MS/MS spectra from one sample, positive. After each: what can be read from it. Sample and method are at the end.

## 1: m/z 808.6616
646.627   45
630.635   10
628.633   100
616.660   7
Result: Ion formula C48H90NO8+; adduct and structure open. This scan alone may not settle the call. It comes off at 60.2 min.

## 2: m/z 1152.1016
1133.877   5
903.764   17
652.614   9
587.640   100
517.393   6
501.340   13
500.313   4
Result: Tentative composition C72H144N4NaO4+. This ion alone may not settle the call. Much of the strong signal is not assigned to this ion. It comes off at 60.1 min.

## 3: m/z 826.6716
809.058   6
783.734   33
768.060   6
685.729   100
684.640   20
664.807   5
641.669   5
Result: Tentative composition C48H92NO9+. This ion alone may not settle the call. Much of the strong signal is not assigned to this ion. It comes off at 60.1 min.

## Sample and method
Species: Mus musculus
Acquired on: LTQ Orbitrap Velos
Preparation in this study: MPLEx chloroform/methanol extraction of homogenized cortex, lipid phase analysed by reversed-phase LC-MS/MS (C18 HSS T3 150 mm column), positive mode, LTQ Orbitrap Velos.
This injection: strain: C57BL/6J; extract: MPLEx chloroform/methanol, lipid phase; material: brain cortex; treatment: West Nile virus E218A mutant; method: LC-MS/MS lipidomics, positive mode, C18 150 mm; time: 6 days
Dataset: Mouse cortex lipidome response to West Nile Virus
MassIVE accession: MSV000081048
